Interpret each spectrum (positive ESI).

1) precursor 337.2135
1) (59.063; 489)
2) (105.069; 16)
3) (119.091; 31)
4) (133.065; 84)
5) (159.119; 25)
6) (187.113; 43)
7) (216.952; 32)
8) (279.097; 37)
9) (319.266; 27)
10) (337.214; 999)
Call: Ion formula probably C18H34KO3+. This ion alone may not settle the call. Retention time: 1.0 min.

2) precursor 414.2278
1) (102.130; 35)
2) (107.085; 48) (C8H11+)
3) (119.085; 708) (C9H11+)
4) (129.054; 39)
5) (133.064; 56) (C9H9O+)
6) (135.080; 152) (C9H11O+)
7) (247.131; 66) (C15H19O3+)
8) (263.128; 510) (C15H19O4+)
9) (397.201; 999) (C24H29O5+)
10) (414.228; 509) (precursor)
Call: C24H32NO5+; most likely C24H28O5 as [M+NH4]+. No structure assigned. (p = 0.88). Retention time: 1.0 min.

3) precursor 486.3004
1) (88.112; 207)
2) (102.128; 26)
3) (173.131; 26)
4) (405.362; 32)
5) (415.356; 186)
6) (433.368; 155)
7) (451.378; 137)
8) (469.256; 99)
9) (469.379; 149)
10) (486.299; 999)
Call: Fragments with one fitting formula: 102.128 C6H16N+, 88.112 C5H14N+. Retention time: 1.0 min.

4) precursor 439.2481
1) (111.043; 59) (C6H7O2+)
2) (119.086; 999) (C9H11+)
3) (133.063; 96)
4) (151.076; 33)
5) (261.112; 635) (C15H17O4+)
6) (305.170; 73)
7) (357.333; 33)
8) (379.198; 34)
9) (421.329; 31)
10) (439.247; 861) (precursor)
Call: Ion formula probably C27H35O5+. (p = 0.57). Retention time: 1.0 min.

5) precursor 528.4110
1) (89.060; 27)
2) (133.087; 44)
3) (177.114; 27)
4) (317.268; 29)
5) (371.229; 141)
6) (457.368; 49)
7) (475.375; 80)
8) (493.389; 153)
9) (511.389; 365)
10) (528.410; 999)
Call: Ion formula probably C26H58NO9+. The call may need more than this one scan. Retention time: 1.1 min.

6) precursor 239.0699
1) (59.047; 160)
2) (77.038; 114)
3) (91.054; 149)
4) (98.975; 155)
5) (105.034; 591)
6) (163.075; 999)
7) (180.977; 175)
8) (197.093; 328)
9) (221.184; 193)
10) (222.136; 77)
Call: Ion formula probably C15H11O3+. The call may need more than this one scan. Retention time: 1.1 min.

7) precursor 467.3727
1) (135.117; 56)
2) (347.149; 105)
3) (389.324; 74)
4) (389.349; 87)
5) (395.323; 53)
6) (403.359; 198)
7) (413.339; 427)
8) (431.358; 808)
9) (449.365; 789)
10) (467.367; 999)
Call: Neutral losses: 3 H2O to 413.339. Fragments with one fitting formula: 135.117 C10H15+. Retention time: 1.1 min.

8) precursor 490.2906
1) (104.108; 40)
2) (146.984; 31) (C4H4O4P+)
3) (285.247; 29)
4) (387.193; 16)
5) (431.216; 427) (C19H37NaO7P+)
6) (455.356; 15)
7) (472.355; 22)
8) (490.290; 999) (precursor)
Call: A weak lead: LPC 14:0, C22H46NO7P, [M+Na]+. (p = 0.52). Retention time: 1.1 min.

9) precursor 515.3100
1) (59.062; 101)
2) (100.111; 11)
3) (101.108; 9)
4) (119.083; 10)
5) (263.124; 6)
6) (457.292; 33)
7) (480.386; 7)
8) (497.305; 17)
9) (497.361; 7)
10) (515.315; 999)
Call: Fragments with one fitting formula: 101.108 C5H13N2+, 100.111 C6H14N+. Retention time: 1.1 min.

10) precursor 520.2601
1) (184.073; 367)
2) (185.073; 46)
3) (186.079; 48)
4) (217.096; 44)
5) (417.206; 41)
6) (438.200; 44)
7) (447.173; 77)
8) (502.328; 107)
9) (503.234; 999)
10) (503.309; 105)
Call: Neutral losses: NH3 to 503.234. Candidate ion formulas, none certain: C27H36F2N3O5+ (68% of fragment height). Retention time: 1.1 min.

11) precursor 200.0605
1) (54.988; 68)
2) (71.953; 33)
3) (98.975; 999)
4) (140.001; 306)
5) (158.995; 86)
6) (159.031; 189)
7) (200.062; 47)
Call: Probably not a sample metabolite as such: calcium adduct ion, CaC7H14NO3+. (p = 0.58). Retention time: 1.1 min.

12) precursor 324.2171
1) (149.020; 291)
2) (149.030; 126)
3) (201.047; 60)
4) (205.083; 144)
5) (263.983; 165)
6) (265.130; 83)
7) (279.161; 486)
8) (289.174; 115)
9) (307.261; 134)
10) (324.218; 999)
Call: The ion is C18H30NO4+. A better scan would help confirm this. Retention time: 1.1 min.

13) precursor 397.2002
1) (101.023; 35) (C4H5O3+)
2) (107.086; 82) (C8H11+)
3) (119.085; 179) (C9H11+)
4) (133.064; 112) (C9H9O+)
5) (135.080; 256) (C9H11O+)
6) (149.096; 47) (C10H13O+)
7) (199.112; 53) (C14H15O+)
8) (207.101; 225) (C12H15O3+)
9) (263.129; 307) (C15H19O4+)
10) (397.203; 999) (precursor)
Call: Ion formula probably C24H29O5+. (p = 0.58). Retention time: 1.2 min.
Structure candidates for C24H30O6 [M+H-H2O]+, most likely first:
  Dimethyldibenzylidene sorbitol, Cc1ccc(C2OC3COC(c4ccc(C)c(C)c4)OC3C(C(O)CO)O2)cc1C 0.10
  Cc1cc(C)cc(C2OC3COC(c4cc(C)cc(C)c4)OC3C(C(O)CO)O2)c1 0.03
  other 0.87

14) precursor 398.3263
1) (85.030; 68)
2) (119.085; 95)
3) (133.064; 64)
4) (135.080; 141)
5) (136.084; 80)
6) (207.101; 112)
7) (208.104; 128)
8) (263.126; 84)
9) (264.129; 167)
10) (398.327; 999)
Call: Ion formula probably C23H44NO4+. Retention time: 1.2 min.

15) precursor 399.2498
1) (85.029; 21) (C4H5O2+)
2) (101.099; 22)
3) (119.084; 45)
4) (135.079; 39) (C9H11O+)
5) (199.074; 123) (C6H16O5P+)
6) (265.134; 29)
7) (299.163; 226) (C12H28O6P+)
8) (317.113; 21)
9) (338.970; 45)
10) (399.250; 999) (precursor)
Call: Tentatively Tri(butoxyethyl)phosphate, CCCCOCCOP(=O)(OCCOCCCC)OCCOCCCC (C18H39O7P, [M+H]+). Likely class: Organic phosphoric acids and derivatives. (p = 0.58). Retention time: 1.2 min.
Structure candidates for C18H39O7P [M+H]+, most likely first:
  Tri(butoxyethyl)phosphate, CCCCOCCOP(=O)(OCCOCCCC)OCCOCCCC 0.71
  tris[1-(2-methylpropoxy)ethyl] phosphate, CC(C)COC(C)OP(=O)(OC(C)OCC(C)C)OC(C)OCC(C)C 0.08
  other 0.21

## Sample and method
Sample metadata: method: positive mode QTOF; run type: pooled QC
Title: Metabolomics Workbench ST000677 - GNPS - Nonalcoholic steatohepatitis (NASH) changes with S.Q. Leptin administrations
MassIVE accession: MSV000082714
